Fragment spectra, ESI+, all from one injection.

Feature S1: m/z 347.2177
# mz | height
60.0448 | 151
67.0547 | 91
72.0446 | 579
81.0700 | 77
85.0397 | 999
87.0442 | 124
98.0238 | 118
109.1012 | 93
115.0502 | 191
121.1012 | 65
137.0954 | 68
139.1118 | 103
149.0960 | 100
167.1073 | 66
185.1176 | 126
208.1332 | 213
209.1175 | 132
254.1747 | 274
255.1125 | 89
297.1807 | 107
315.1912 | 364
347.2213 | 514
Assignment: Neutral losses: CH4O to 315.1912. Small ions: 149.0960 C10H13O+, 139.1118 C9H15O+, 115.0502 C4H7N2O2+, 109.1012 C8H13+, 98.0238 C4H4NO2+, 87.0442 C4H7O2+, 85.0397 C3H5N2O+, 81.0700 C6H9+, 72.0446 C3H6NO+, 60.0448 C2H6NO+. Tentative formulas, best first: C16H31N2O6+ (76% of fragment height). tR 3.6 min.

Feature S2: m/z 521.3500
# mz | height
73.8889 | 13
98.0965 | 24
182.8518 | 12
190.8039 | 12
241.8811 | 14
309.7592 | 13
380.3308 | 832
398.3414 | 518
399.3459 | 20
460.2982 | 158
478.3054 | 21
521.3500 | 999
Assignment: Neutral losses: C2H8NO4P to 380.3308. Tentative formulas, best first: C29H50N2O4P+ (76% of fragment height). tR 3.6 min.

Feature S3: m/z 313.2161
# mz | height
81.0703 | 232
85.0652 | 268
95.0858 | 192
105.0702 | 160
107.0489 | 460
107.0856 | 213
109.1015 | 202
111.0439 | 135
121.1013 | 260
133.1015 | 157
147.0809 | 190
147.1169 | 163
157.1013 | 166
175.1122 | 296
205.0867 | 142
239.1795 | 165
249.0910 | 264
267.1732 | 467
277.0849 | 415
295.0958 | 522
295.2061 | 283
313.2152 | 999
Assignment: Neutral losses: H2O to 295.2061, C2H6O to 267.1732. Small ions: 157.1013 C12H13+, 147.1169 C11H15+, 133.1015 C10H13+, 111.0439 C6H7O2+, 109.1015 C8H13+, 107.0856 C8H11+, 107.0489 C7H7O+, 105.0702 C8H9+, 95.0858 C7H11+, 85.0652 C5H9O+, 81.0703 C6H9+. tR 3.6 min.

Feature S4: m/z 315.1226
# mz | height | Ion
71.0493 | 23 | 
85.0397 | 260 | 
99.0552 | 27 | 
105.0700 | 47 | C8H9+
107.0492 | 121 | C7H7O+
121.0648 | 30 | 
121.1010 | 26 | 
123.0440 | 127 | C7H7O2+ (C11H12O3 lost)
133.0647 | 999 | C9H9O+ (C9H10O4 lost)
139.1116 | 41 | 
145.0646 | 55 | C10H9O+ (C8H10O4 lost)
149.0598 | 63 | C9H9O2+ (C9H10O3 lost)
165.0546 | 88 | C9H9O3+ (C9H10O2 lost)
185.1173 | 60 | 
251.1398 | 57 | 
251.1798 | 22 | 
261.0902 | 32 | 
269.1888 | 30 | 
279.1014 | 114 | C18H15O3+ (2 H2O lost)
297.1118 | 195 | C18H17O4+ (H2O lost)
297.1829 | 65 | 
315.1242 | 50 | C18H19O5+ (precursor)
Assignment: Tentatively 6-Hydroxyenterolactone, O=C1OCC(Cc2cccc(O)c2)C1Cc1cc(O)ccc1O or a related isomer (C18H18O5, [M+H]+). Class: Furanoid lignans. Estimated probability 0.52. tR 3.6 min.
Candidates for C18H18O5 [M+H]+, with the chance of each: 0.26 5-Hydroxyenterolactone, O=C1OCC(Cc2cccc(O)c2)C1Cc1cc(O)cc(O)c1; 0.10 4'-Hydroxyenterolactone, O=C1OCC(Cc2ccc(O)c(O)c2)C1Cc1cccc(O)c1; 0.08 4-Hydroxyenterolactone, O=C1OCC(Cc2cccc(O)c2)C1Cc1ccc(O)c(O)c1; 0.04 6'-Hydroxyenterolactone, O=C1OCC(Cc2cc(O)ccc2O)C1Cc1cccc(O)c1; 0.04 6-Hydroxyenterolactone, O=C1OCC(Cc2cccc(O)c2)C1Cc1cc(O)ccc1O; 0.48 something else

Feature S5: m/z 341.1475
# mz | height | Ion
217.0714 | 689 | C10H12NNaO3+•
275.8643 | 156 | 
313.2143 | 239 | 
341.1477 | 999 | C17H22N2NaO4+ (precursor)
Assignment: Ion formula probably C17H22N2NaO4+. A better scan would help confirm this. Estimated probability 0.67. tR 3.7 min.

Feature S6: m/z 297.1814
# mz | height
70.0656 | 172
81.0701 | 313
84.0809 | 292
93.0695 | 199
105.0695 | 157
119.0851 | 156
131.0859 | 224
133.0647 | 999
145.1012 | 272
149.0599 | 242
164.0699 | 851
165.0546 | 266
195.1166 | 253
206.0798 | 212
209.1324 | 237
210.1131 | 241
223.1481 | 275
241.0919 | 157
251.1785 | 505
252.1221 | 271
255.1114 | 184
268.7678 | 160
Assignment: Small ions: 145.1012 C11H13+, 131.0859 C10H11+, 119.0851 C9H11+, 105.0695 C8H9+, 93.0695 C7H9+, 84.0809 C5H10N+, 81.0701 C6H9+. tR 3.7 min.

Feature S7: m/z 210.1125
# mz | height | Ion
119.0483 | 14 | 
122.0600 | 999 | C7H8NO+ (C4H8O2 lost)
136.0756 | 120 | C8H10NO+ (C3H6O2 lost)
164.0704 | 103 | C9H10NO2+ (C2H6O lost)
167.0709 | 18 | 
182.0812 | 71 | C9H12NO3+ (C2H4 lost)
210.1122 | 350 | C11H16NO3+ (precursor)
Assignment: Ion C11H16NO3+, likely [M+H]+ of C11H15NO3; structure open. Estimated probability 0.81. tR 3.7 min.

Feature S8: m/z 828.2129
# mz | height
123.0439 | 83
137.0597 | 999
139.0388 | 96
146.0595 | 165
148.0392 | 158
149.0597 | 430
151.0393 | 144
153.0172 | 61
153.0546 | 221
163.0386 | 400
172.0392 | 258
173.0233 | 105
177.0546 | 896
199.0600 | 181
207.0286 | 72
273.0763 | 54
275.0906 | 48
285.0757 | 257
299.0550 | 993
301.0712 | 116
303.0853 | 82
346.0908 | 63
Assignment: Small ions: 153.0546 C8H9O3+, 146.0595 C9H8NO+, 139.0388 C7H7O3+, 137.0597 C8H9O2+, 123.0439 C7H7O2+. tR 3.7 min.

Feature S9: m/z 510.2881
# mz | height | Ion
51.0180 | 17 | 
110.0712 | 44 | 
115.8396 | 22 | 
156.0771 | 25 | 
237.8546 | 24 | 
412.3205 | 999 | C27H42NO2+ (H2O4S lost)
430.3308 | 474 | C27H44NO3+ (SO3 lost)
450.2961 | 25 | 
510.2866 | 537 | C27H44NO6S+ (precursor)
Assignment: Ion formula probably C27H44NO6S+. Class: Steroids and steroid derivatives. Estimated probability 0.63. tR 3.7 min.

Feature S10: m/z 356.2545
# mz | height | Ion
56.0500 | 93 | C3H6N+
69.0702 | 50 | C5H9+
70.0655 | 53 | C4H8N+
86.0966 | 209 | C5H12N+
98.0964 | 455 | C6H12N+
107.0856 | 47 | C8H11+
112.1121 | 542 | C7H14N+
119.1331 | 33 | 
141.1386 | 98 | C8H17N2+
160.1331 | 61 | C8H18NO2+ (C10H16N2O2 lost)
169.1334 | 999 | C9H17N2O+ (C9H17NO3 lost)
183.1827 | 36 | 
186.1487 | 107 | C10H20NO2+ (C8H14N2O2 lost)
197.1284 | 483 | C10H17N2O2+ (C8H17NO2 lost)
211.1799 | 222 | C12H23N2O+ (C6H11NO3 lost)
212.7641 | 37 | 
243.1703 | 731 | C12H23N2O3+ (C6H11NO lost)
339.1796 | 85 | 
Assignment: Ion formula probably C18H34N3O4+. Estimated probability 0.55. tR 3.7 min.
Candidates for C18H33N3O4 [M+H]+, with the chance of each: 0.08 CCOC(=O)C(NC(=O)C(NC(=O)C1CCCN1)C(C)C)C(C)CC (in silico); 0.04 CC(C)CC(N)C(=O)N1CCC(C(=O)NC(CC(C)C)C(=O)O)CC1; 0.88 something else

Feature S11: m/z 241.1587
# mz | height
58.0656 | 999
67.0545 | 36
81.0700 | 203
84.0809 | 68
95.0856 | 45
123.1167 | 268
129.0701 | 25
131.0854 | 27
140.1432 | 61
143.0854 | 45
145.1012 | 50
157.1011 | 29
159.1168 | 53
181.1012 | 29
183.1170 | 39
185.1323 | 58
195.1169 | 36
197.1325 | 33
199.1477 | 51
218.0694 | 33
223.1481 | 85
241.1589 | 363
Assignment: Small ions: 159.1168 C12H15+, 145.1012 C11H13+, 123.1167 C9H15+, 81.0700 C6H9+. tR 3.8 min.

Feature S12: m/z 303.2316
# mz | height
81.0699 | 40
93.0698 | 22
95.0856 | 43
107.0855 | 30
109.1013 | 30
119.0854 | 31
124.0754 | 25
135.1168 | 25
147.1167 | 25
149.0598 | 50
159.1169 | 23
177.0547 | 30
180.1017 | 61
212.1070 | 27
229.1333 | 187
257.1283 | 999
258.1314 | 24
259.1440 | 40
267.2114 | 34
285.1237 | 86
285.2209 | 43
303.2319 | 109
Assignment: The ion is C20H31O2+. Much of the strong signal is not assigned to this ion. tR 3.8 min.

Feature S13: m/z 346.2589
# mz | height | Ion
57.0339 | 21 | 
59.0495 | 22 | 
60.0448 | 999 | C2H6NO+
86.0965 | 38 | 
99.0804 | 26 | 
101.0597 | 44 | C5H9O2+
113.0596 | 200 | C6H9O2+
130.0497 | 151 | C5H8NO3+
139.1116 | 27 | 
142.1226 | 30 | 
155.1069 | 27 | 
160.1330 | 137 | C8H18NO2+ (C10H18O3 lost)
173.1165 | 96 | C9H17O3+ (C9H19NO2 lost)
196.1327 | 39 | 
211.1329 | 40 | 
216.1013 | 113 | 
221.0993 | 21 | 
232.1547 | 52 | C11H22NO4+ (C7H14O lost)
233.1279 | 61 | 
286.0602 | 38 | 
293.2107 | 27 | 
346.2580 | 194 | C18H36NO5+ (precursor)
Assignment: Ion formula probably C18H36NO5+. Estimated probability 0.84. tR 3.8 min.

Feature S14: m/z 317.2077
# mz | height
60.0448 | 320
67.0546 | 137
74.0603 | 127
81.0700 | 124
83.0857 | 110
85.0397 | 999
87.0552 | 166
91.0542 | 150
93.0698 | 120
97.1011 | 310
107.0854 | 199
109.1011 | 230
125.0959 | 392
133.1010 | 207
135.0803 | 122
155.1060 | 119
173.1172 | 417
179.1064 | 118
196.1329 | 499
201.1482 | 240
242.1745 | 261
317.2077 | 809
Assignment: Tentative formulas, best first: C15H29N2O5+ (93% of fragment height). The first would be C15H28N2O5 as [M+H]+. If C15H29N2O5+: main product ions: 242.1745 C13H24NO3+, 201.1482 C11H21O3+, 196.1329 C11H18NO2+, 173.1172 C9H17O3+, 155.1060 C9H15O2+, 135.0803 C9H11O+, 133.1010 C10H13+, 125.0959 C8H13O+, 109.1011 C8H13+, 107.0854 C8H11+, 97.1011 C7H13+, 93.0698 C7H9+, 91.0542 C7H7+, 87.0552 C3H7N2O+, 85.0397 C3H5N2O+, 83.0857 C6H11+, 81.0700 C6H9+, 74.0603 C3H8NO+, 67.0546 C5H7+, 60.0448 C2H6NO+. tR 3.8 min.

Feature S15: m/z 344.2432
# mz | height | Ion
57.9832 | 45 | 
60.0449 | 37 | 
82.0580 | 43 | 
84.0809 | 251 | C5H10N+
90.0892 | 40 | 
101.0597 | 77 | C5H9O2+
112.0757 | 363 | C6H10NO+
130.0861 | 999 | C6H12NO2+
158.0962 | 130 | C11H12N+ (C7H22O5 lost)
164.0712 | 62 | C9H10NO2+ (C9H24O3 lost)
220.0969 | 121 | 
243.0464 | 53 | 
285.0585 | 137 | 
285.1586 | 69 | 
344.2428 | 202 | C18H34NO5+ (precursor)
Assignment: The ion is C18H34NO5+. A better scan would help confirm this. Estimated probability 0.92. tR 3.8 min.

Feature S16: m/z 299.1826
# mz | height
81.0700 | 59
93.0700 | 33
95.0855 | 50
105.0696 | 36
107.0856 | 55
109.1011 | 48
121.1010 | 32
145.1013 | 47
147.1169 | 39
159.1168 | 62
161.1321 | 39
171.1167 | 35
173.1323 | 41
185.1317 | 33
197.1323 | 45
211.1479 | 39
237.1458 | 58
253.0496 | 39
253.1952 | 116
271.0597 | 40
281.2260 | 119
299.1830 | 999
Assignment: Small ions: 173.1323 C13H17+, 171.1167 C13H15+, 161.1321 C12H17+, 159.1168 C12H15+, 147.1169 C11H15+, 145.1013 C11H13+, 109.1011 C8H13+, 107.0856 C8H11+, 105.0696 C8H9+, 95.0855 C7H11+, 93.0700 C7H9+, 81.0700 C6H9+. tR 3.8 min.

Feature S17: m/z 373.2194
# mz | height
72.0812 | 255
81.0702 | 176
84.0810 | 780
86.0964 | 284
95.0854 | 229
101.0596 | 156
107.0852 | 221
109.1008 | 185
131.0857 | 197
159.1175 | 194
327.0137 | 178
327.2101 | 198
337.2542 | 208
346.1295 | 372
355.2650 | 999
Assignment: Small ions: 131.0857 C10H11+, 109.1008 C8H13+, 107.0852 C8H11+, 101.0596 C5H9O2+, 95.0854 C7H11+, 86.0964 C5H12N+, 84.0810 C5H10N+, 81.0702 C6H9+, 72.0812 C4H10N+. tR 3.8 min.

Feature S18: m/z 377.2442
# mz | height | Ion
65.0783 | 46 | 
81.0698 | 51 | C6H9+
84.0808 | 999 | C5H10N+
86.0961 | 56 | C5H12N+
91.0540 | 63 | C7H7+
107.0856 | 74 | C8H11+
107.9157 | 55 | 
140.1703 | 51 | 
198.8400 | 57 | 
230.0814 | 72 | 
230.1544 | 64 | C15H20NO+ (C6H13NO3 lost)
288.0347 | 59 | 
313.2266 | 175 | C20H29N2O+ (CH2O2 + H2O lost)
359.2312 | 320 | 
Assignment: Ion formula probably C21H33N2O4+. Estimated probability 0.76. tR 3.9 min.

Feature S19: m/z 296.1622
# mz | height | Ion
55.0547 | 18 | 
79.0544 | 25 | 
81.0574 | 21 | 
81.0698 | 38 | 
83.0856 | 18 | 
96.0807 | 89 | C6H10N+
106.0652 | 21 | 
110.0600 | 194 | C6H8NO+ (C8H19KO2 lost)
124.0756 | 999 | C7H10NO+ (C7H17KO2 lost)
125.0836 | 590 | 
126.0920 | 74 | C7H12NO+ (C7H15KO2 lost)
132.0803 | 21 | 
136.0753 | 25 | 
148.0755 | 19 | 
164.0704 | 48 | 
180.1018 | 23 | 
225.1382 | 21 | 
271.1431 | 18 | 
282.1352 | 21 | 
283.1440 | 28 | 
285.1582 | 42 | 
296.1594 | 35 | C14H27KNO3+ (precursor)
Assignment: Ion formula probably C14H27KNO3+. Another ion of the same compound would help confirm this. Estimated probability 0.50. tR 3.9 min.

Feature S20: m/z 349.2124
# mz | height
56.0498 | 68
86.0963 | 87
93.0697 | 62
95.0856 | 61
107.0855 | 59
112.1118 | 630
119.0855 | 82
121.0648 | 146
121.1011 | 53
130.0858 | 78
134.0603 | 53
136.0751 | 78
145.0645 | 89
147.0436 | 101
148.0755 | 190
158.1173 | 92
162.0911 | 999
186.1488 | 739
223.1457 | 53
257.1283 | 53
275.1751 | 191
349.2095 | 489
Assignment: Ion formula probably C22H30NaO2+. Another ion of the same compound would help confirm this. Much of the strong signal is not assigned to this ion. tR 3.9 min.

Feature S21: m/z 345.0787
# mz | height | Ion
123.0439 | 12 | 
148.0515 | 54 | 
149.0596 | 99 | C9H9O2+ (C9H8O3S lost)
151.0213 | 42 | C8H7OS+ (C10H10O4 lost)
179.0159 | 999 | C9H7O2S+ (C9H10O3 lost)
243.0469 | 36 | 
267.0475 | 52 | C16H11O2S+ (C2H6O3 lost)
285.0575 | 151 | C16H13O3S+ (C2H4O2 lost)
299.0734 | 90 | C17H15O3S+ (CH2O2 lost)
309.0574 | 58 | C18H13O3S+ (2 H2O lost)
327.0684 | 338 | C18H15O4S+ (H2O lost)
345.0784 | 69 | C18H17O5S+ (precursor)
Assignment: Ion formula probably C18H17O5S+. Estimated probability 0.79. tR 3.9 min.

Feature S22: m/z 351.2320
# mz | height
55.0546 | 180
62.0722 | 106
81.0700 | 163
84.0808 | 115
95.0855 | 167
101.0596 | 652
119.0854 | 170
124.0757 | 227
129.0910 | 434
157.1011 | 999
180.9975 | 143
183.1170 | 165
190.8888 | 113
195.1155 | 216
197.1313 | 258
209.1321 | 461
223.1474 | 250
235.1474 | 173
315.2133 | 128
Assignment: Small ions: 157.1011 C12H13+, 129.0910 C7H13O2+, 124.0757 C7H10NO+, 119.0854 C9H11+, 101.0596 C5H9O2+, 95.0855 C7H11+, 84.0808 C5H10N+, 81.0700 C6H9+, 55.0546 C4H7+. tR 3.9 min.

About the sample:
Source given for the study: environmental samples
MS platform: Q Exactive
Preparation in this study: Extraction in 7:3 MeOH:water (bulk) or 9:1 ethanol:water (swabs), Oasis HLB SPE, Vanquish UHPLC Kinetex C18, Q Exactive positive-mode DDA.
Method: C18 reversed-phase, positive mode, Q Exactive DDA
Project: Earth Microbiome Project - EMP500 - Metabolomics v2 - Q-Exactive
